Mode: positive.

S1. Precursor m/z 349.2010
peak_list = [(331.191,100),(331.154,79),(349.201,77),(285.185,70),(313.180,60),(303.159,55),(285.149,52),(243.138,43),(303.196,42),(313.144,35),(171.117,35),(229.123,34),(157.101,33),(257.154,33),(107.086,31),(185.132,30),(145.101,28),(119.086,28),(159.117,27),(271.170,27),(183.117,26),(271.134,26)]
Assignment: Likely formula C20H28O5 ([M+H]+, ion C20H29O5+). Retention 463 s.
Assigned peaks: m/z 107.086 C8H11+; m/z 119.086 C9H11+; m/z 145.101 C11H13+; m/z 157.101 C12H13+; m/z 159.117 C12H15+; m/z 171.117 C13H15+; m/z 183.117 C14H15+; m/z 185.132 C14H17+; m/z 229.123 C15H17O2+; m/z 243.138 C16H19O2+; m/z 257.154 C17H21O2+ loss of C3H8O3; m/z 271.134 C17H19O3+ loss of C3H10O2; m/z 271.170 C18H23O2+ loss of C2H6O3; m/z 285.149 C18H21O3+ loss of C2H8O2; m/z 285.185 C19H25O2+ loss of CH2O2 + H2O; m/z 303.159 C18H23O4+ loss of C2H6O; m/z 303.196 C19H27O3+ loss of CH2O2; m/z 313.180 C20H25O3+ loss of 2 H2O; m/z 331.191 C20H27O4+ loss of H2O; m/z 349.201 C20H29O5+ precursor

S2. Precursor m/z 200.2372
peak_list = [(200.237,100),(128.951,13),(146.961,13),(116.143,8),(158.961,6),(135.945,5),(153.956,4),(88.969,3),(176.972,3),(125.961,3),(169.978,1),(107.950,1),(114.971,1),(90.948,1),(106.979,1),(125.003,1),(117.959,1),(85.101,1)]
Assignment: Tentative composition C13H30N+. The call may need more than this one scan. Retention 466 s.

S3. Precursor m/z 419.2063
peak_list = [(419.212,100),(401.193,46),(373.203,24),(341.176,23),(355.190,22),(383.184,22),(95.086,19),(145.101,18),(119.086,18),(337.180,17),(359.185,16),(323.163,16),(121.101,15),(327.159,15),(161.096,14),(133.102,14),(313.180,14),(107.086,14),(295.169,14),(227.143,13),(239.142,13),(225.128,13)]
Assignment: Losses from the precursor: 2 H2O to 383.184, C2H4O2 to 359.185, CH2O2 + H2O to 355.190, C6H12O6 to 239.142. By mass alone: 145.101 C11H13+, 133.102 C10H13+, 121.101 C9H13+, 119.086 C9H11+, 107.086 C8H11+, 95.086 C7H11+. Retention 466 s.

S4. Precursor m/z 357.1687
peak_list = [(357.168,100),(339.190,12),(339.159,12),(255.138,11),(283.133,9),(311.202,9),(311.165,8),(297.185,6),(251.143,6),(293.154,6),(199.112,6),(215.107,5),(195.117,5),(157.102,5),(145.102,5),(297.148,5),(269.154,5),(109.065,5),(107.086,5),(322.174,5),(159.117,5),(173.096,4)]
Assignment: Tentative composition C21H25O5+. This ion alone may not settle the call. Retention 468 s.
Assigned peaks: m/z 107.086 C8H11+; m/z 109.065 C7H9O+; m/z 145.102 C11H13+; m/z 157.102 C12H13+; m/z 159.117 C12H15+; m/z 173.096 C12H13O+; m/z 195.117 C15H15+; m/z 199.112 C14H15O+; m/z 215.107 C14H15O2+; m/z 251.143 C18H19O+; m/z 255.138 C17H19O2+; m/z 269.154 C18H21O2+ loss of C3H4O3; m/z 283.133 C18H19O3+ loss of C3H6O2; m/z 293.154 C20H21O2+ loss of CH2O2 + H2O; m/z 297.148 C19H21O3+ loss of C2H4O2; m/z 311.165 C20H23O3+ loss of CH2O2; m/z 339.159 C21H23O4+ loss of H2O; m/z 357.168 C21H25O5+ precursor

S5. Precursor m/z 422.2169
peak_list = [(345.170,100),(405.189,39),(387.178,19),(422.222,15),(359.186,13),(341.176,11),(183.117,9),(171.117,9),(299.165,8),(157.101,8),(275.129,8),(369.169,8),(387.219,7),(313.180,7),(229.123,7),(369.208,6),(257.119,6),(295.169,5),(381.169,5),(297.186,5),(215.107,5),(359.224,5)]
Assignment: Likely formula C22H28O7 ([M+NH4]+, ion C22H32NO7+). Retention 471 s.
Assigned peaks: m/z 157.101 C12H13+; m/z 171.117 C13H15+; m/z 183.117 C14H15+; m/z 215.107 C14H15O2+; m/z 229.123 C15H17O2+; m/z 257.119 C16H17O3+; m/z 275.129 C16H19O4+; m/z 295.169 C20H23O2+; m/z 297.186 C20H25O2+; m/z 299.165 C19H23O3+; m/z 313.180 C20H25O3+; m/z 341.176 C21H25O4+ loss of CH7NO3; m/z 345.170 C20H25O5+ loss of C2H7NO2; m/z 359.186 C21H27O5+ loss of CH5NO2; m/z 369.169 C22H25O5+ loss of 2 H2O + NH3; m/z 422.222 C22H32NO7+ precursor

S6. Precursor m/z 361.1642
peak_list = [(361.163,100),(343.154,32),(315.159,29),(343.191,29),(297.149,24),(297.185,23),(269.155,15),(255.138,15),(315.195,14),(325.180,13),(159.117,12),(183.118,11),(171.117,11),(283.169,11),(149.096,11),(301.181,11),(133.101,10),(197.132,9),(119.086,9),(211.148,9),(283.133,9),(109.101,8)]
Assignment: Likely formula C20H24O6 ([M+H]+, ion C20H25O6+). Retention 471 s.
Assigned peaks: m/z 109.101 C8H13+; m/z 119.086 C9H11+; m/z 133.101 C10H13+; m/z 149.096 C10H13O+; m/z 159.117 C12H15+; m/z 171.117 C13H15+; m/z 183.118 C14H15+; m/z 197.132 C15H17+; m/z 211.148 C16H19+; m/z 255.138 C17H19O2+; m/z 269.155 C18H21O2+ loss of C2H4O4; m/z 283.133 C18H19O3+ loss of C2H6O3; m/z 283.169 C19H23O2+ loss of CH2O4; m/z 297.149 C19H21O3+ loss of CH2O2 + H2O; m/z 315.159 C19H23O4+ loss of CH2O2; m/z 343.154 C20H23O5+ loss of H2O; m/z 361.163 C20H25O6+ precursor

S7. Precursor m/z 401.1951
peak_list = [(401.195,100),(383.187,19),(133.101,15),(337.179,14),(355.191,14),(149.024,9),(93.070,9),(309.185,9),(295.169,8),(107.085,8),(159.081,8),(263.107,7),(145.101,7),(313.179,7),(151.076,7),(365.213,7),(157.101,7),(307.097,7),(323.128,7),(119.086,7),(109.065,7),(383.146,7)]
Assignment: Likely formula C23H28O6 ([M+H]+, ion C23H29O6+). This scan alone may not settle the call. Retention 473 s.
Assigned peaks: m/z 93.070 C7H9+; m/z 107.085 C8H11+; m/z 109.065 C7H9O+; m/z 119.086 C9H11+; m/z 133.101 C10H13+; m/z 145.101 C11H13+; m/z 149.024 C8H5O3+; m/z 151.076 C9H11O2+; m/z 157.101 C12H13+; m/z 159.081 C11H11O+; m/z 295.169 C20H23O2+; m/z 309.185 C21H25O2+ loss of C2H4O4; m/z 313.179 C20H25O3+ loss of C3H4O3; m/z 323.128 C20H19O4+ loss of C3H10O2; m/z 337.179 C22H25O3+ loss of CH2O2 + H2O; m/z 355.191 C22H27O4+ loss of CH2O2; m/z 383.187 C23H27O5+ loss of H2O; m/z 401.195 C23H29O6+ precursor
Candidates for C23H28O6 [M+H]+, with the chance of each: 0.26 CC12CCC(=O)C=C1CC(C(=O)O)C1C3CCC4(CCC(=O)O4)C3(C)CC3OC312; 0.05 CC12CC3OC34C(C3CC5(CC(=O)CCC54C)OC3=O)C1CCC21CCC(=O)O1; 0.04 CC12CCC(=O)C=C1CC(C(=O)O)C1C2C(=O)CC2(C)C1CCC21CCC(=O)O1; 0.03 CC12CCC(=O)C=C1C(O)C1C(=O)OC23CCC2(C)C(CCC24CCC(=O)O4)C13; 0.62 none of these

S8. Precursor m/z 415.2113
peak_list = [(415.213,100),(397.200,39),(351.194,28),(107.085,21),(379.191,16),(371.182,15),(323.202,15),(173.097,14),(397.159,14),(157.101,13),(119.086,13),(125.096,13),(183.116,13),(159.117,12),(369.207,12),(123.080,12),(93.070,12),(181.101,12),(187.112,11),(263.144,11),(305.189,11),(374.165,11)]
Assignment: [M+H]+ of C24H30O6; best candidate, uncertain: Eplerenone, COC(=O)C1CC2=CC(=O)CCC2(C)C23OC2CC2(C)C(CCC24CCC(=O)O4)C13. Retention 474 s.
Assigned peaks: m/z 93.070 C7H9+; m/z 107.085 C8H11+; m/z 119.086 C9H11+; m/z 123.080 C8H11O+; m/z 125.096 C8H13O+; m/z 157.101 C12H13+; m/z 159.117 C12H15+; m/z 173.097 C12H13O+; m/z 181.101 C14H13+; m/z 183.116 C14H15+; m/z 187.112 C13H15O+; m/z 263.144 C19H19O+; m/z 305.189 C22H25O+; m/z 323.202 C22H27O2+ loss of C2H4O4; m/z 369.207 C23H29O4+ loss of CH2O2; m/z 379.191 C24H27O4+ loss of 2 H2O; m/z 397.200 C24H29O5+ loss of H2O; m/z 415.213 C24H31O6+ precursor
Candidates for C24H30O6 [M+H]+, with the chance of each: 0.61 Eplerenone, COC(=O)C1CC2=CC(=O)CCC2(C)C23OC2CC2(C)C(CCC24CCC(=O)O4)C13; 0.10 COC(=O)C1CC2=CC(=O)CCC2(C)C2C3OC3C3(C)C(CCC34CCC(=O)O4)C12; 0.04 CC1=C2CC(=O)OC(C)(C)C2=CCC2(C)C3=C(COC3=O)C(C)(C(=O)C(C)O)CC12; 0.25 none of these

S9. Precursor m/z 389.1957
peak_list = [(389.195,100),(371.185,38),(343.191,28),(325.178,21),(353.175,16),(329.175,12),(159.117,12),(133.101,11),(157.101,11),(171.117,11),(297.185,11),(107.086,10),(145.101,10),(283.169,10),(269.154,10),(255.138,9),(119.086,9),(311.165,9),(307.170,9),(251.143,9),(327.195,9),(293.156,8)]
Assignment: Likely formula C22H28O6 ([M+H]+, ion C22H29O6+). Retention 474 s.
Assigned peaks: m/z 107.086 C8H11+; m/z 119.086 C9H11+; m/z 133.101 C10H13+; m/z 145.101 C11H13+; m/z 157.101 C12H13+; m/z 159.117 C12H15+; m/z 171.117 C13H15+; m/z 251.143 C18H19O+; m/z 255.138 C17H19O2+; m/z 269.154 C18H21O2+; m/z 283.169 C19H23O2+; m/z 297.185 C20H25O2+ loss of C2H4O4; m/z 307.170 C21H23O2+ loss of CH6O4; m/z 311.165 C20H23O3+ loss of C2H6O3; m/z 327.195 C21H27O3+ loss of CH2O3; m/z 329.175 C20H25O4+ loss of C2H4O2; m/z 343.191 C21H27O4+ loss of CH2O2; m/z 353.175 C22H25O4+ loss of 2 H2O; m/z 371.185 C22H27O5+ loss of H2O; m/z 389.195 C22H29O6+ precursor

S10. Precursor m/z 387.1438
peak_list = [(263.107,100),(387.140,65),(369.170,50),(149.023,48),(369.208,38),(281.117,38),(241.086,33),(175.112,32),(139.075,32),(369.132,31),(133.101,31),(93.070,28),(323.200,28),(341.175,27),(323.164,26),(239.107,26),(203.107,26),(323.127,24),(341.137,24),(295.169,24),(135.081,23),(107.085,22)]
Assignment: Tentative composition C21H23O7+. May be an in-source fragment. Retention 475 s.
Assigned peaks: m/z 93.070 C7H9+; m/z 107.085 C8H11+; m/z 133.101 C10H13+; m/z 135.081 C9H11O+; m/z 139.075 C8H11O2+; m/z 149.023 C8H5O3+; m/z 175.112 C12H15O+; m/z 203.107 C13H15O2+; m/z 239.107 C16H15O2+; m/z 241.086 C15H13O3+; m/z 263.107 C18H15O2+; m/z 281.117 C18H17O3+; m/z 323.127 C20H19O4+ loss of CH2O2 + H2O; m/z 387.140 C21H23O7+ precursor

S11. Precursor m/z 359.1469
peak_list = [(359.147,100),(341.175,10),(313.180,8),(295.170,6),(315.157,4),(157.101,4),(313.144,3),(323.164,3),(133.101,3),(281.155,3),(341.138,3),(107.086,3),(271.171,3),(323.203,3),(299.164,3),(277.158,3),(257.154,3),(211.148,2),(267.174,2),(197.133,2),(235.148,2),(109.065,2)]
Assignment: Tentative composition C18H24NaO6+. Retention 490 s.

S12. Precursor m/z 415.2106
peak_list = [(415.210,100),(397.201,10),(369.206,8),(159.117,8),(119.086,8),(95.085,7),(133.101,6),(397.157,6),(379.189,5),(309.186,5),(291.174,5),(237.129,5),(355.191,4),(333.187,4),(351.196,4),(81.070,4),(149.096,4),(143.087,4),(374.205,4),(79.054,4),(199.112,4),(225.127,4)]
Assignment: Tentative composition C24H31O6+. This scan alone may not settle the call. Retention 494 s.
Assigned peaks: m/z 79.054 C6H7+; m/z 81.070 C6H9+; m/z 95.085 C7H11+; m/z 119.086 C9H11+; m/z 133.101 C10H13+; m/z 143.087 C11H11+; m/z 149.096 C10H13O+; m/z 159.117 C12H15+; m/z 199.112 C14H15O+; m/z 225.127 C16H17O+; m/z 291.174 C21H23O+; m/z 309.186 C21H25O2+; m/z 351.196 C23H27O3+ loss of CH2O2 + H2O; m/z 355.191 C22H27O4+ loss of C2H4O2; m/z 369.206 C23H29O4+ loss of CH2O2; m/z 379.189 C24H27O4+ loss of 2 H2O; m/z 397.201 C24H29O5+ loss of H2O; m/z 415.210 C24H31O6+ precursor

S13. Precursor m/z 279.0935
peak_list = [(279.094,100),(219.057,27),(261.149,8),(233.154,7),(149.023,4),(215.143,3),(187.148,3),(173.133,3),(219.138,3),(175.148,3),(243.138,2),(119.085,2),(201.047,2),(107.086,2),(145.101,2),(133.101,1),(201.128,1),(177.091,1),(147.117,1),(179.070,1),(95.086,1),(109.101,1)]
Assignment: Composition C18H16OP+; not identified further. Retention 498 s.

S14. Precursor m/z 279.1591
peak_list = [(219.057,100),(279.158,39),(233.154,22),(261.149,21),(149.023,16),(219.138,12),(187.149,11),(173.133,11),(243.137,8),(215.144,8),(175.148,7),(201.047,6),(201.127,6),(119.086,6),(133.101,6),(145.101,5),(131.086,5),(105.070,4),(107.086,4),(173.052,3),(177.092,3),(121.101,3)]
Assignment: Composition C16H23O4+; not identified further. This scan alone may not settle the call. Retention 500 s.

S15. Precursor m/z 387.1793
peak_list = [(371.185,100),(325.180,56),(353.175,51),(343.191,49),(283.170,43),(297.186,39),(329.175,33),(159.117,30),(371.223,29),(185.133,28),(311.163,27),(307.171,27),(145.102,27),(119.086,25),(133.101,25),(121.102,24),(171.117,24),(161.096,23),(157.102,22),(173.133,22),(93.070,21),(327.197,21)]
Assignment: Tentative composition C20H28NaO6+. This scan alone may not settle the call. Retention 503 s.
Assigned peaks: m/z 93.070 C7H9+; m/z 119.086 C9H11+; m/z 121.102 C9H13+; m/z 133.101 C10H13+; m/z 145.102 C11H13+; m/z 157.102 C12H13+; m/z 159.117 C12H15+; m/z 161.096 C11H13O+; m/z 171.117 C13H15+; m/z 173.133 C13H17+; m/z 185.133 C14H17+; m/z 283.170 C19H23O2+; m/z 329.175 C20H25O4+ loss of H3NaO2

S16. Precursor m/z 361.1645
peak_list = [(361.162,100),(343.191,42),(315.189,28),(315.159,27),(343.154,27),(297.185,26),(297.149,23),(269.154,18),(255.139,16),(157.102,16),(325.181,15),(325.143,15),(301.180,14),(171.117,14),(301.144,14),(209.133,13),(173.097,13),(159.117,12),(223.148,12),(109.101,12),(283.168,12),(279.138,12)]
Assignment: Losses from the precursor: H2O to 343.154, 2 H2O to 325.143, CH2O2 to 315.159, CH2O2 + H2O to 297.149. By mass alone: 171.117 C13H15+, 159.117 C12H15+, 157.102 C12H13+, 109.101 C8H13+. Retention 504 s.

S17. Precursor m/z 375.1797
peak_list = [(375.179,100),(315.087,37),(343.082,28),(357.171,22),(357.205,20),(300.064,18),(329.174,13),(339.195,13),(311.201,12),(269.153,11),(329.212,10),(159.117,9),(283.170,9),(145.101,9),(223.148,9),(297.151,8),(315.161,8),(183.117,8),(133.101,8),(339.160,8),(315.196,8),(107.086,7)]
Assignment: Tentative composition C21H27O6+. Retention 505 s.
Assigned peaks: m/z 107.086 C8H11+; m/z 133.101 C10H13+; m/z 145.101 C11H13+; m/z 159.117 C12H15+; m/z 183.117 C14H15+; m/z 223.148 C17H19+; m/z 283.170 C19H23O2+ loss of C2H4O4; m/z 315.161 C19H23O4+ loss of C2H4O2; m/z 329.174 C20H25O4+ loss of CH2O2; m/z 339.160 C21H23O4+ loss of 2 H2O; m/z 357.171 C21H25O5+ loss of H2O; m/z 375.179 C21H27O6+ precursor

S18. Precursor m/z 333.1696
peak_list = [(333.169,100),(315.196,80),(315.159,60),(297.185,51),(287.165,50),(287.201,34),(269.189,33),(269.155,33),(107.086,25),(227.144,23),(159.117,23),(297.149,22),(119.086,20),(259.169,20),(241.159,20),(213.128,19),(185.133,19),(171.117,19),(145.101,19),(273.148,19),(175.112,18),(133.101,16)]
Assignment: Composition C19H25O5+; not identified further. This scan alone may not settle the call. Retention 506 s.
Assigned peaks: m/z 107.086 C8H11+; m/z 119.086 C9H11+; m/z 133.101 C10H13+; m/z 145.101 C11H13+; m/z 159.117 C12H15+; m/z 171.117 C13H15+; m/z 175.112 C12H15O+; m/z 185.133 C14H17+; m/z 213.128 C15H17O+; m/z 227.144 C16H19O+; m/z 241.159 C17H21O+ loss of C2H4O4; m/z 259.169 C17H23O2+ loss of C2H2O3; m/z 273.148 C17H21O3+ loss of C2H4O2; m/z 287.165 C18H23O3+ loss of CH2O2; m/z 297.149 C19H21O3+ loss of 2 H2O; m/z 315.159 C19H23O4+ loss of H2O; m/z 333.169 C19H25O5+ precursor

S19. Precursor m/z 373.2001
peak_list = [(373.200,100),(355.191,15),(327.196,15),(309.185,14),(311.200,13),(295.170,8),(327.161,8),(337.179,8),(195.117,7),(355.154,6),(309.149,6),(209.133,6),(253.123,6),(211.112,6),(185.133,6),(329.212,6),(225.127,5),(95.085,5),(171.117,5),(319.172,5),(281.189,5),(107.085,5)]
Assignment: Tentative composition C22H29O5+. Retention 506 s.
Assigned peaks: m/z 95.085 C7H11+; m/z 107.085 C8H11+; m/z 171.117 C13H15+; m/z 185.133 C14H17+; m/z 195.117 C15H15+; m/z 209.133 C16H17+; m/z 211.112 C15H15O+; m/z 225.127 C16H17O+; m/z 253.123 C17H17O2+; m/z 281.189 C20H25O+ loss of C2H4O4; m/z 295.170 C20H23O2+ loss of C2H6O3; m/z 309.149 C20H21O3+ loss of C2H8O2; m/z 309.185 C21H25O2+ loss of CH2O2 + H2O; m/z 311.200 C21H27O2+ loss of CH2O3; m/z 327.161 C20H23O4+ loss of C2H6O; m/z 327.196 C21H27O3+ loss of CH2O2; m/z 329.212 C21H29O3+ loss of CO2; m/z 337.179 C22H25O3+ loss of 2 H2O; m/z 355.191 C22H27O4+ loss of H2O; m/z 373.200 C22H29O5+ precursor

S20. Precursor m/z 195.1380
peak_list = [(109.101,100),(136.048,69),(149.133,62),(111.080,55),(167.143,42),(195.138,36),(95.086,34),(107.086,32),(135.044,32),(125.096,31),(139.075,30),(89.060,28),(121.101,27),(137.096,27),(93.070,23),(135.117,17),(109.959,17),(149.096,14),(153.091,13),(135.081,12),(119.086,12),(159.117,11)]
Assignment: Likely formula C12H18O2 ([M+H]+, ion C12H19O2+). Retention 508 s.
Assigned peaks: m/z 93.070 C7H9+; m/z 95.086 C7H11+; m/z 107.086 C8H11+ loss of C4H8O2; m/z 109.101 C8H13+ loss of C4H6O2; m/z 111.080 C7H11O+ loss of C5H8O; m/z 119.086 C9H11+ loss of C3H8O2; m/z 121.101 C9H13+ loss of C3H6O2; m/z 125.096 C8H13O+ loss of C4H6O; m/z 135.081 C9H11O+ loss of C3H8O; m/z 135.117 C10H15+ loss of C2H4O2; m/z 137.096 C9H13O+ loss of C3H6O; m/z 139.075 C8H11O2+ loss of C4H8; m/z 149.096 C10H13O+ loss of C2H6O; m/z 149.133 C11H17+ loss of CH2O2; m/z 153.091 C9H13O2+ loss of C3H6; m/z 159.117 C12H15+ loss of 2 H2O; m/z 167.143 C11H19O+ loss of CO; m/z 195.138 C12H19O2+ precursor

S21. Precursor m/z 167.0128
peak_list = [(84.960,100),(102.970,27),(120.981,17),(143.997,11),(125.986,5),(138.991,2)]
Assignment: Likely inorganic or metal-containing ion. Retention 511 s.

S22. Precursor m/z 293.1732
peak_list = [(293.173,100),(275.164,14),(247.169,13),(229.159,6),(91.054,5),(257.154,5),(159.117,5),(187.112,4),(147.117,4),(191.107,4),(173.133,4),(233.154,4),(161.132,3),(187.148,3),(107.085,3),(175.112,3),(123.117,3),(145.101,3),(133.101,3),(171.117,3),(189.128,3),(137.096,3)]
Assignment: Losses from the precursor: H2O to 275.164, C5H8O4 to 161.132. By mass alone: 173.133 C13H17+, 171.117 C13H15+, 161.132 C12H17+, 159.117 C12H15+, 147.117 C11H15+, 145.101 C11H13+, 137.096 C9H13O+, 133.101 C10H13+, 123.117 C9H15+, 107.085 C8H11+, 91.054 C7H7+. Commonly read as 91.054 (benzyl or tropylium), though other structures fit. Retention 514 s.

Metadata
Source given for the study: environmental samples
Acquired on: Q Exactive
Extract: solid phase extraction (PPL), methanol
Material: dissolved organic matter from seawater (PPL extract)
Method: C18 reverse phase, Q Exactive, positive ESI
Title: Lab ETNP 2017 and 2018
Tags: DOM, marine metabolomes
